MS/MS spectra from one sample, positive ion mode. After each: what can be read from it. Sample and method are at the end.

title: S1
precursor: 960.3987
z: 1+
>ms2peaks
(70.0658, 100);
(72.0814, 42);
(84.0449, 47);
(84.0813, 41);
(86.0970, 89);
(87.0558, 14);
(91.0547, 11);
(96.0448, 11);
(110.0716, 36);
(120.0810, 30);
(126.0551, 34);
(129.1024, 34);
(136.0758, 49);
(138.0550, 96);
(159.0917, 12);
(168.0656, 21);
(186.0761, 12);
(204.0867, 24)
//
Fragments with one fitting formula: 168.0656 C8H10NO3+, 159.0917 C10H11N2+, 138.0550 C7H8NO2+, 136.0758 C8H10NO+, 126.0551 C6H8NO2+, 120.0810 C8H10N+, 110.0716 C5H8N3+, 96.0448 C5H6NO+, 91.0547 C7H7+, 87.0558 C3H7N2O+, 86.0970 C5H12N+, 84.0813 C5H10N+, 84.0449 C4H6NO+. Commonly read as 136.0758 (tyrosine immonium), 120.0810 (phenylalanine immonium), 110.0716 (histidine immonium), though other structures fit. RT = 1796 s

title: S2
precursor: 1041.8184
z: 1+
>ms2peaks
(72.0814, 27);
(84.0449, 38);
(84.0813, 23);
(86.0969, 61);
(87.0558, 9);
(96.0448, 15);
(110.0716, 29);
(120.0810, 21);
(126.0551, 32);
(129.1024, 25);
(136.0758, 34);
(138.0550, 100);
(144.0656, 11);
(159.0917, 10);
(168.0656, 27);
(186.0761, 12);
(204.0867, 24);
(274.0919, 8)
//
Fragments with one fitting formula: 168.0656 C8H10NO3+, 159.0917 C10H11N2+, 144.0656 C6H10NO3+, 138.0550 C7H8NO2+, 136.0758 C8H10NO+, 126.0551 C6H8NO2+, 120.0810 C8H10N+, 110.0716 C5H8N3+, 96.0448 C5H6NO+, 87.0558 C3H7N2O+, 86.0969 C5H12N+, 84.0813 C5H10N+, 84.0449 C4H6NO+. Commonly read as 136.0758 (tyrosine immonium), 120.0810 (phenylalanine immonium), 110.0716 (histidine immonium), though other structures fit. RT = 1798 s

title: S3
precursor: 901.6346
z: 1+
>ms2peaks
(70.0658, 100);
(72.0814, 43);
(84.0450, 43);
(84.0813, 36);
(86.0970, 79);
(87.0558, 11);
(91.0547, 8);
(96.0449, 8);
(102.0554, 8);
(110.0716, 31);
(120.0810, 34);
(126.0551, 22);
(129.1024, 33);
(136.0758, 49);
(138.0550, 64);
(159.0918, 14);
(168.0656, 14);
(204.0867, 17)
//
Fragments with one fitting formula: 168.0656 C8H10NO3+, 159.0918 C10H11N2+, 138.0550 C7H8NO2+, 136.0758 C8H10NO+, 126.0551 C6H8NO2+, 120.0810 C8H10N+, 110.0716 C5H8N3+, 102.0554 C4H8NO2+, 96.0449 C5H6NO+, 91.0547 C7H7+, 87.0558 C3H7N2O+, 86.0970 C5H12N+. Commonly read as 136.0758 (tyrosine immonium), 120.0810 (phenylalanine immonium), 110.0716 (histidine immonium), though other structures fit. RT = 1804 s

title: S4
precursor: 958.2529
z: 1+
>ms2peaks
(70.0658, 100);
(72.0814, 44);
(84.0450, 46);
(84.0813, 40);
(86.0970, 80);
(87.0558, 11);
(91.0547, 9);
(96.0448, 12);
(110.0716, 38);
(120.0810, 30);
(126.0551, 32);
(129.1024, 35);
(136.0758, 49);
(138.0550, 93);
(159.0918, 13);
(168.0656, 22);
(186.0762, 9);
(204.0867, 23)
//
Fragments with one fitting formula: 168.0656 C8H10NO3+, 159.0918 C10H11N2+, 138.0550 C7H8NO2+, 136.0758 C8H10NO+, 126.0551 C6H8NO2+, 120.0810 C8H10N+, 110.0716 C5H8N3+, 96.0448 C5H6NO+, 91.0547 C7H7+, 87.0558 C3H7N2O+, 86.0970 C5H12N+. Commonly read as 136.0758 (tyrosine immonium), 120.0810 (phenylalanine immonium), 110.0716 (histidine immonium), though other structures fit. RT = 1810 s

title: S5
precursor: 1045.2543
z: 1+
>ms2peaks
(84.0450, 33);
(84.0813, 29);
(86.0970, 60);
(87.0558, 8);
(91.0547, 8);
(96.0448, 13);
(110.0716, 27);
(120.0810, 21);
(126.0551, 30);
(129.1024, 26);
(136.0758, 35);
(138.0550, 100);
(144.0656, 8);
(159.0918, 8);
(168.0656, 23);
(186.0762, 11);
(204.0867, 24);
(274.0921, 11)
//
Fragments with one fitting formula: 168.0656 C8H10NO3+, 159.0918 C10H11N2+, 144.0656 C6H10NO3+, 138.0550 C7H8NO2+, 136.0758 C8H10NO+, 126.0551 C6H8NO2+, 120.0810 C8H10N+, 110.0716 C5H8N3+, 96.0448 C5H6NO+, 91.0547 C7H7+, 87.0558 C3H7N2O+, 86.0970 C5H12N+. Commonly read as 136.0758 (tyrosine immonium), 120.0810 (phenylalanine immonium), 110.0716 (histidine immonium), though other structures fit. RT = 1811 s

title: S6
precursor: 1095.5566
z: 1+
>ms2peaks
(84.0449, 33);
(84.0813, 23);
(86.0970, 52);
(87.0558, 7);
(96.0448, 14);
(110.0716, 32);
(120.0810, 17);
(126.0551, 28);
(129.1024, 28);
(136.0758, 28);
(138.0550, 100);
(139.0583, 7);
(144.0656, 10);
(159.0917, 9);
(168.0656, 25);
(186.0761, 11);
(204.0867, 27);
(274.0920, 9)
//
Fragments with one fitting formula: 168.0656 C8H10NO3+, 159.0917 C10H11N2+, 144.0656 C6H10NO3+, 138.0550 C7H8NO2+, 136.0758 C8H10NO+, 126.0551 C6H8NO2+, 120.0810 C8H10N+, 110.0716 C5H8N3+, 96.0448 C5H6NO+, 87.0558 C3H7N2O+, 86.0970 C5H12N+, 84.0813 C5H10N+, 84.0449 C4H6NO+. Commonly read as 136.0758 (tyrosine immonium), 120.0810 (phenylalanine immonium), 110.0716 (histidine immonium), though other structures fit. RT = 1839 s

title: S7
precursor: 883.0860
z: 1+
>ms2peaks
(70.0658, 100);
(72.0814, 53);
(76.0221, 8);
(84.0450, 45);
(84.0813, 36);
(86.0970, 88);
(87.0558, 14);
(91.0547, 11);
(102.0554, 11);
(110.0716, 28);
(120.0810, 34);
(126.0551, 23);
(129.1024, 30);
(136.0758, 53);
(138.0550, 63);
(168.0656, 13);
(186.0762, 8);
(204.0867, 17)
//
Fragments with one fitting formula: 168.0656 C8H10NO3+, 138.0550 C7H8NO2+, 136.0758 C8H10NO+, 126.0551 C6H8NO2+, 120.0810 C8H10N+, 110.0716 C5H8N3+, 102.0554 C4H8NO2+, 91.0547 C7H7+, 87.0558 C3H7N2O+, 86.0970 C5H12N+, 84.0813 C5H10N+. Commonly read as 136.0758 (tyrosine immonium), 120.0810 (phenylalanine immonium), 110.0716 (histidine immonium), though other structures fit. RT = 1845 s

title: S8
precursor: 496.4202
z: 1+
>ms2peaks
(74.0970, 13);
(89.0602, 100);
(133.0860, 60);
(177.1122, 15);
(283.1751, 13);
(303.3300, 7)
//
C26H58NO7+; most likely C26H54O7 as [M+NH4]+. No structure assigned. Likely class: Organooxygen compounds. (p = 0.90). RT = 1863 s.
Structure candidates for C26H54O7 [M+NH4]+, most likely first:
3,6,9,12,15,18-Hexaoxadotriacontan-1-ol, CCCCCCCCCCCCCCOCCOCCOCCOCCOCCOCCO, p=0.30
CCCCCCCCCCCCC(C)OCCOCCOCCOCCOCCOCCO (in silico), p=0.07
other, p=0.63
Assigned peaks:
283.1751 C12H27O7+

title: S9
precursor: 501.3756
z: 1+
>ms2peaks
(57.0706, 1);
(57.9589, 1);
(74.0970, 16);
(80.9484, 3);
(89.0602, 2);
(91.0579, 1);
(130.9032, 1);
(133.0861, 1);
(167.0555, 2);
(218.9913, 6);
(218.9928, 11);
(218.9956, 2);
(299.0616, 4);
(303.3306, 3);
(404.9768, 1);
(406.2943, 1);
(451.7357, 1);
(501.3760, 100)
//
Tentative composition C26H54NaO7+. Another ion of the same compound would help confirm this. RT = 1865 s

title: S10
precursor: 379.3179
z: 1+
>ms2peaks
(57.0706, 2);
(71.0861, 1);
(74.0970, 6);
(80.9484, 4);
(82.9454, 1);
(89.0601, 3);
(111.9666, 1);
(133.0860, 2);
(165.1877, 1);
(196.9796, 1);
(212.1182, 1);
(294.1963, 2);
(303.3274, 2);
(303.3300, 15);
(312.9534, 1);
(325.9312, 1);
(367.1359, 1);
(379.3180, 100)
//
Fragments with one fitting formula: 133.0860 C6H13O3+, 89.0601 C4H9O2+. Commonly read as 89.0601 (polyethylene glycol unit), though other structures fit. RT = 1870 s

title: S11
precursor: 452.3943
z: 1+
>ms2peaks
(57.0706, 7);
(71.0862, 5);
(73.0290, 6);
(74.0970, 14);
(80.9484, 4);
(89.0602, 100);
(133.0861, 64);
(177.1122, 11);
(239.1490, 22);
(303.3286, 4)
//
[M+NH4]+ of C24H50O6; a weak lead is CCCCCCCCCCCCCCOCCOCCOCCOCCOCCO or something close to it. Likely class: Organooxygen compounds. (p = 0.53). RT = 1874 s.
Structure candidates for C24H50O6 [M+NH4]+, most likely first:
CCCCCCCCCCCCCCOCCOCCOCCOCCOCCO, p=0.53
other, p=0.47
Assigned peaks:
57.0706 C4H9+
71.0862 C5H11+
73.0290 C3H5O2+
239.1490 C10H23O6+

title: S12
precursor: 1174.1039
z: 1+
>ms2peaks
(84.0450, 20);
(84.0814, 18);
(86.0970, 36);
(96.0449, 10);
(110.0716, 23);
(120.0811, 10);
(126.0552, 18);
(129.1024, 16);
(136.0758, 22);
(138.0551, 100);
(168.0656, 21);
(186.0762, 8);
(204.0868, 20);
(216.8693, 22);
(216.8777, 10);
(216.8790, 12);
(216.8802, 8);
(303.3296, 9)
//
Fragments with one fitting formula: 168.0656 C8H10NO3+, 138.0551 C7H8NO2+, 136.0758 C8H10NO+, 126.0552 C6H8NO2+, 120.0811 C8H10N+, 110.0716 C5H8N3+, 96.0449 C5H6NO+. Commonly read as 136.0758 (tyrosine immonium), 110.0716 (histidine immonium), though other structures fit. RT = 1879 s

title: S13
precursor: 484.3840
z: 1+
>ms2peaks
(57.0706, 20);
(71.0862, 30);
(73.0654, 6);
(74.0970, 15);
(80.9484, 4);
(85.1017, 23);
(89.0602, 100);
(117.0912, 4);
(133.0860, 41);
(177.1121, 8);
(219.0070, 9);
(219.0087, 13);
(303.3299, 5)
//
[M+NH4]+ of C24H50O8; a weak lead is CCCCCCCCCCOCCOCCOCCOCCOCCOCCOCCO or something close to it. Likely class: Organooxygen compounds. (p = 0.64). RT = 1885 s.
Structure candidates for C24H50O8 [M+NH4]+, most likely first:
CCCCCCCCCCOCCOCCOCCOCCOCCOCCOCCO, p=0.64
other, p=0.36
Assigned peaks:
57.0706 C4H9+
71.0862 C5H11+
73.0654 C4H9O+
85.1017 C6H13+
89.0602 C4H9O2+
117.0912 C6H13O2+
133.0860 C6H13O3+
177.1121 C8H17O4+

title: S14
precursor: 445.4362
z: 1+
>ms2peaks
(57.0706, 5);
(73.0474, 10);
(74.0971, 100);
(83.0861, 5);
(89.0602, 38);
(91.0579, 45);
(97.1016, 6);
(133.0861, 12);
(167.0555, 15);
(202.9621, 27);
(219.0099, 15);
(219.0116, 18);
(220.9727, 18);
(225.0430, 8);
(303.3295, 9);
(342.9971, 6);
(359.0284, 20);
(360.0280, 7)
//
Fragments with one fitting formula: 133.0861 C6H13O3+, 97.1016 C7H13+, 89.0602 C4H9O2+. Commonly read as 89.0602 (polyethylene glycol unit), though other structures fit. RT = 1898 s

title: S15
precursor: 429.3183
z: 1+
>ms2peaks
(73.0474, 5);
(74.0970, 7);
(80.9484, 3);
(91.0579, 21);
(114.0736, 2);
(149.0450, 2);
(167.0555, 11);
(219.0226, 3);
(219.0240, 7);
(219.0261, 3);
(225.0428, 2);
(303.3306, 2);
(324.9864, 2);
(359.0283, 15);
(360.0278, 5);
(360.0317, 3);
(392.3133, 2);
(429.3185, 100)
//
Likely siloxane background ion. (p = 0.95). RT = 1909 s

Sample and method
Organism: Vipera
Acquired on: Q Exactive HF
Preparation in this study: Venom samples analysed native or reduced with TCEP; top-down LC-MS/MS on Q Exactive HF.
Treatment: reduced with TCEP
Material: venom
Dataset: Top-down venomics of 12 turkish viper species
Tags: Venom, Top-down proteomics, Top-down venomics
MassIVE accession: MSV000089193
